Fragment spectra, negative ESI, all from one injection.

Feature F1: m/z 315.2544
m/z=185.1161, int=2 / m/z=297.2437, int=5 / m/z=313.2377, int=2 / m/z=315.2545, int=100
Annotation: [M-H]- of C18H36O4; a weak lead is 9,10-Dihydroxystearic acid, CCCCCCCCC(O)C(O)CCCCCCCC(=O)O or something close to it. Estimated probability 0.67.
Peak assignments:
315.2545: C18H35O4- (precursor)
297.2437: C18H33O3- (loss of H2O)
Structure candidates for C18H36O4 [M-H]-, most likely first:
9,18-dihydroxyoctadecanoic acid, O=C(O)CCCCCCCC(O)CCCCCCCCCO (0.30)
10,18-dihydroxyoctadecanoic acid, O=C(O)CCCCCCCCC(O)CCCCCCCCO (0.11)
9,10-Dihydroxystearic acid, CCCCCCCCC(O)C(O)CCCCCCCC(=O)O (0.09)
12,18-dihydroxyoctadecanoate, O=C(O)CCCCCCCCCCC(O)CCCCCCO (0.08)
9,12-dihydroxy stearic acid, CCCCCCC(O)CCC(O)CCCCCCCC(=O)O (0.06)
something else (0.36)

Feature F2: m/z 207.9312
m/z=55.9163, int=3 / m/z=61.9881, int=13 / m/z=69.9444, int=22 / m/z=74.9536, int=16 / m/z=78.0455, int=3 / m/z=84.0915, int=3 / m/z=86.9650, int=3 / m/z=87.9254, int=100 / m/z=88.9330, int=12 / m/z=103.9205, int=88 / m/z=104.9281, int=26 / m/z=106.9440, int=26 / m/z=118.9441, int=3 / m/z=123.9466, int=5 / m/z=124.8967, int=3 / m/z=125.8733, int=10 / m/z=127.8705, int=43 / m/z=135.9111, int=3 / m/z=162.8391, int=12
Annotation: Reads as inorganic or metal-containing ion. Estimated probability 0.80.

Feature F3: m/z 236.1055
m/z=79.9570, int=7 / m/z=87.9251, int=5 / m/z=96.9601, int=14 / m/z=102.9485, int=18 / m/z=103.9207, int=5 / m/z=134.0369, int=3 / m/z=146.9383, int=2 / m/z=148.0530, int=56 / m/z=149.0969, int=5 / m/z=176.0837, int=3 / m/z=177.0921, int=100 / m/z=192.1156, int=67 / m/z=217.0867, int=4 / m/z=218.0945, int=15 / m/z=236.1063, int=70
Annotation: Precursor loses H2O to 218.0945, CO2 to 192.1156. Tentative formulas, best first: C9H19NO4P- (score 0.18, explains 57%).

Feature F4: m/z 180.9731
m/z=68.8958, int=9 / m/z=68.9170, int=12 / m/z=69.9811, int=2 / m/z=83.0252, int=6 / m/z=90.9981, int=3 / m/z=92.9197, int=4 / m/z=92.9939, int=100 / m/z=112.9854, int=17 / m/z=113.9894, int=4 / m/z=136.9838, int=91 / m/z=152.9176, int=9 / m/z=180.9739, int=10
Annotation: Reads as inorganic or metal-containing ion. Estimated probability 0.80.

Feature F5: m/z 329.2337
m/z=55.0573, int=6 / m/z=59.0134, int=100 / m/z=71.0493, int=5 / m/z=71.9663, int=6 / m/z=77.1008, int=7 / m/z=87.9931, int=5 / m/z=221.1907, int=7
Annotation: Ion formula probably C18H33O5-. Estimated probability 0.83.
Peak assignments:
221.1907: C15H25O- (loss of C3H8O4)
71.0493: C4H7O-
59.0134: C2H3O2-

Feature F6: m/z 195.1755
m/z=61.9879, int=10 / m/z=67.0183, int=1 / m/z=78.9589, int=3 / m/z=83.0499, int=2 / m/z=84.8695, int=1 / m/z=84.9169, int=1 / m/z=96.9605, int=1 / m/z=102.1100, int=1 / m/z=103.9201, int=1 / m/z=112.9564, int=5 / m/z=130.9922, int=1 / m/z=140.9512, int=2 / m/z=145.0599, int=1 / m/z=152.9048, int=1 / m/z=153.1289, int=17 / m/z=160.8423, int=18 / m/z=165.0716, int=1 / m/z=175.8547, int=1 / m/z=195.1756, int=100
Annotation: The ion is C13H23O-.

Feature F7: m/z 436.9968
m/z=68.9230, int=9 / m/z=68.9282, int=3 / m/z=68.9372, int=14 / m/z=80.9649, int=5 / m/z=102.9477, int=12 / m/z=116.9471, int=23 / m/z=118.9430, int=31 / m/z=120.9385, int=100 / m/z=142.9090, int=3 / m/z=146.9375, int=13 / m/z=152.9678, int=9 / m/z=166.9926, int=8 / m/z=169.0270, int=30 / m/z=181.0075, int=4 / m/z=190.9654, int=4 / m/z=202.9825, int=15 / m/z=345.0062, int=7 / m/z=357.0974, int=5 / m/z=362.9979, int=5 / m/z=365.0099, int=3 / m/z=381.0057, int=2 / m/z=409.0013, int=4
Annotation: Reads as inorganic or metal-containing ion. Estimated probability 0.80.

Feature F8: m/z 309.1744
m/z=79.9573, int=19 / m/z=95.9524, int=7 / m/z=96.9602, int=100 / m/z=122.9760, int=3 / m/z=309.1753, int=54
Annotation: Likely C12-ae1s (tentative), CCCCCCCCCCCCOCCOS(=O)(=O)O or a close isomer (C14H30O5S, [M-H]-). Likely class: Organic sulfuric acids and derivatives. Estimated probability 0.81.
Peak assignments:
309.1753: C14H29O5S- (precursor)
96.9602: HO4S-
Structure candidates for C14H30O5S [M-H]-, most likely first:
C12-ae1s (tentative), CCCCCCCCCCCCOCCOS(=O)(=O)O (0.81)
something else (0.19)

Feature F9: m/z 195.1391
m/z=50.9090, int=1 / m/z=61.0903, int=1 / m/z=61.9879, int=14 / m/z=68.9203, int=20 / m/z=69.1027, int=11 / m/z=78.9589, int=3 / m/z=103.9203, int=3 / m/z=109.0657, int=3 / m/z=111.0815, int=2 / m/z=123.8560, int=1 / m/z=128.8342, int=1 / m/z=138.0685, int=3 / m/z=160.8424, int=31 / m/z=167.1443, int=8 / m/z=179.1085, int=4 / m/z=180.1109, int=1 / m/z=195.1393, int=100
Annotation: Ion formula probably C12H19O2-.

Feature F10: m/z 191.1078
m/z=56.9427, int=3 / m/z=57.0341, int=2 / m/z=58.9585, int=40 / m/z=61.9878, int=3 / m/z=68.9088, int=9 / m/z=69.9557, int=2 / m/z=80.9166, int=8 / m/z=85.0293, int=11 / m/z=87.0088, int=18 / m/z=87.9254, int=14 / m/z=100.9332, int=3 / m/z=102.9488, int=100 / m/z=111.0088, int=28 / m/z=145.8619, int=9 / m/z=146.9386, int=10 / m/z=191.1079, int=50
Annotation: Ion formula probably C12H15O2-. Some main peaks are unassigned, so the spectrum may be mixed.

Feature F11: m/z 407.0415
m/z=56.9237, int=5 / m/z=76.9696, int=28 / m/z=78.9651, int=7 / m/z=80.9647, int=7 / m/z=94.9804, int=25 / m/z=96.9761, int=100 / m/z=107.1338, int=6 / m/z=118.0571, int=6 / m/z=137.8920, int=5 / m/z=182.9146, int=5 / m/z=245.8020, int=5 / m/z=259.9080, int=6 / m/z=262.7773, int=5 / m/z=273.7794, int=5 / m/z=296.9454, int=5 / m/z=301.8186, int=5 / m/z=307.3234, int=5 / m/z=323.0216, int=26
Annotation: Reads as inorganic or metal-containing ion. Estimated probability 0.80.

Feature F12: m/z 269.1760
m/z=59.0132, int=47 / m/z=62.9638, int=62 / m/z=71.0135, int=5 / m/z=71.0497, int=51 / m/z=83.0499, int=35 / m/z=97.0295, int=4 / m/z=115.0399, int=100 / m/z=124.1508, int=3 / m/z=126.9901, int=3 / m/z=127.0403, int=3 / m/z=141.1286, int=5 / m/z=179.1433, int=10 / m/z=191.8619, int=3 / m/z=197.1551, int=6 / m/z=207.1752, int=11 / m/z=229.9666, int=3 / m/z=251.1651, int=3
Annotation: Tentatively the lipid FA 15:2;O2 (C15H26O4, [M-H]-). Estimated probability 0.55.
Peak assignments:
207.1752: C14H23O- (loss of CH2O3)
197.1551: C12H21O2- (loss of C3H4O2)
179.1433: C12H19O- (loss of C3H6O3)
141.1286: C9H17O- (loss of C6H8O3)
115.0399: C5H7O3- (loss of C10H18O)
97.0295: C5H5O2- (loss of C10H20O2)
83.0499: C5H7O- (loss of C10H18O3)
71.0497: C4H7O- (loss of C11H18O3)
71.0135: C3H3O2- (loss of C12H22O2)
59.0132: C2H3O2-

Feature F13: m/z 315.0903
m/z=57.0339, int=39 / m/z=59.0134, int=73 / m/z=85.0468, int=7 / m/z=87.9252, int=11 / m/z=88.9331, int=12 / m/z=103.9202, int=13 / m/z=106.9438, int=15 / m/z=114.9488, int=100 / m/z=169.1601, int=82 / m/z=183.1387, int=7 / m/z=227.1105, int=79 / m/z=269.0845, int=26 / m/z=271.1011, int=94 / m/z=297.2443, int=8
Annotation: Precursor loses CO2 to 271.1011, CH2O2 to 269.0845.

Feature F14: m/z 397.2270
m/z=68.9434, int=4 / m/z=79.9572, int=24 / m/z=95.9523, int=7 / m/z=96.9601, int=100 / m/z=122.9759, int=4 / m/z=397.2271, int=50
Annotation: [M-H]- of C18H38O7S; a weak lead is 2-[2-(2-dodecoxyethoxy)ethoxy]ethyl hydrogen sulfate, CCCCCCCCCCCCOCCOCCOCCOS(=O)(=O)O or something close to it. Estimated probability 0.59.
Peak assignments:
397.2271: C18H37O7S- (precursor)
122.9759: C2H3O4S-
96.9601: HO4S-
Structure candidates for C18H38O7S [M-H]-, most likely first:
2-[2-(2-dodecoxyethoxy)ethoxy]ethyl hydrogen sulfate, CCCCCCCCCCCCOCCOCCOCCOS(=O)(=O)O (0.59)
something else (0.41)

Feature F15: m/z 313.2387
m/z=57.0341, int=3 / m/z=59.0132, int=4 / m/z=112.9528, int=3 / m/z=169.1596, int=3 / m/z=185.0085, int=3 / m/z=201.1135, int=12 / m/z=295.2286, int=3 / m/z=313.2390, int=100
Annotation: C18H33O4-; most likely C18H34O4 as [M-H]-. No structure assigned. Estimated probability 0.74.
Peak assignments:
313.2390: C18H33O4- (precursor)
295.2286: C18H31O3- (loss of H2O)
201.1135: C10H17O4- (loss of C8H16)
169.1596: C11H21O- (loss of C7H12O3)
59.0132: C2H3O2-
57.0341: C3H5O-

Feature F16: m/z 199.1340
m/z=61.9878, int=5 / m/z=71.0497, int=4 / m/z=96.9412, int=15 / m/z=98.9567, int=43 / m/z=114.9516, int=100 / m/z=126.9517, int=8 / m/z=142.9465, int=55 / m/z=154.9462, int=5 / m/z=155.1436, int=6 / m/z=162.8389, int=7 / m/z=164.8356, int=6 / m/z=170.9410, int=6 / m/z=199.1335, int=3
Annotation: Ion formula probably C11H19O3-. Some main peaks are unassigned, so the spectrum may be mixed.

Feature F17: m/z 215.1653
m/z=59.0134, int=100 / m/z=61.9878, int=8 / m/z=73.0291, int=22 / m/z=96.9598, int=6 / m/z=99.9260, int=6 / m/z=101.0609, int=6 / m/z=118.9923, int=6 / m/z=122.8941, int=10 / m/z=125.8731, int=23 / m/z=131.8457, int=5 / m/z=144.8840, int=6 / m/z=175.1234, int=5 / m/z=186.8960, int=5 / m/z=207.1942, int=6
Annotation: [M-H]- of C12H24O3; a weak lead is 3-hydroxylauric acid, CCCCCCCCCC(O)CC(=O)O or something close to it. Estimated probability 0.52.
Peak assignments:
101.0609: C5H9O2- (loss of C7H14O)
73.0291: C3H5O2- (loss of C9H18O)
59.0134: C2H3O2- (loss of C10H20O)
Structure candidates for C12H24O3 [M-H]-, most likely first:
3-hydroxylauric acid, CCCCCCCCCC(O)CC(=O)O (0.52)
something else (0.48)

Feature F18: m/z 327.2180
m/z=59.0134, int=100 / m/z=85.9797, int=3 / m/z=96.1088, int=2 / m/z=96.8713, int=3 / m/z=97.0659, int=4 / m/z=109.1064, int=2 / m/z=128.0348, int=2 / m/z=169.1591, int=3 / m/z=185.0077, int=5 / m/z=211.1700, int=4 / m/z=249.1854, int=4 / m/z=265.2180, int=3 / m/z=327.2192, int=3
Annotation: Ion formula probably C18H31O5-. Estimated probability 0.68.
Peak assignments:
327.2192: C18H31O5- (precursor)
249.1854: C16H25O2- (loss of C2H6O3)
211.1700: C13H23O2- (loss of C5H8O3)
59.0134: C2H3O2-

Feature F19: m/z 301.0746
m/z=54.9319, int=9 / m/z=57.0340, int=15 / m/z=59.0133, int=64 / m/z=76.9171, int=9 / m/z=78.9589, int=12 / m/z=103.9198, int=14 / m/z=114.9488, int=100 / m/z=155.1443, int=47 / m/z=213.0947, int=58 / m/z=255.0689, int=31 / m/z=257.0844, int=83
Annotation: Precursor loses CO2 to 257.0844, CH2O2 to 255.0689.

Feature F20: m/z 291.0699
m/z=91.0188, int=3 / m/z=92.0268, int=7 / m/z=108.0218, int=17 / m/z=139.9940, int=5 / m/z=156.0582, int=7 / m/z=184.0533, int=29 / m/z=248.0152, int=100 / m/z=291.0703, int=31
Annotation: Likely 4-((4-Isopropoxyphenyl)sulfonyl)phenol, CC(C)Oc1ccc(S(=O)(=O)c2ccc(O)cc2)cc1 or a close isomer (C15H16O4S, [M-H]-). Estimated probability 0.71.
Peak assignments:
291.0703: C15H15O4S- (precursor)
248.0152: C12H8O4S-•
184.0533: C12H8O2-•
108.0218: C6H4O2-•
Structure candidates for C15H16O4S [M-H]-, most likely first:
4-((4-Isopropoxyphenyl)sulfonyl)phenol, CC(C)Oc1ccc(S(=O)(=O)c2ccc(O)cc2)cc1 (0.37)
something else (0.63)

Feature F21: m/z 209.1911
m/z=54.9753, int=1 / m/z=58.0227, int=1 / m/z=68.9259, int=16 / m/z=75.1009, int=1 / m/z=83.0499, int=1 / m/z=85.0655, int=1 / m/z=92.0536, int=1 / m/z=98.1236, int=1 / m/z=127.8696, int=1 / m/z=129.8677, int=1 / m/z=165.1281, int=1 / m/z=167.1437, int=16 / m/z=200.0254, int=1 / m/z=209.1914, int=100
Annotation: C14H25O-; most likely C14H26O as [M-H]-. No structure assigned.

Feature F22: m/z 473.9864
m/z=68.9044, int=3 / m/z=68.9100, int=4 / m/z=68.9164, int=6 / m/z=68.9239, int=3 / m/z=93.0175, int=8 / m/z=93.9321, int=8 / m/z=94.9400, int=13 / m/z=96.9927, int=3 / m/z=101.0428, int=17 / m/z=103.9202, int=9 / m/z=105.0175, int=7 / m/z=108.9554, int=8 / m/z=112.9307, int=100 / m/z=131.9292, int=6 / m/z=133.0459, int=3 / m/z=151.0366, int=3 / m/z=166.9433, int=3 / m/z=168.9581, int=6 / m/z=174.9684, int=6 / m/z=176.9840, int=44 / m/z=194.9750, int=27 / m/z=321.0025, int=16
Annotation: Reads as inorganic or metal-containing ion. Estimated probability 0.80.
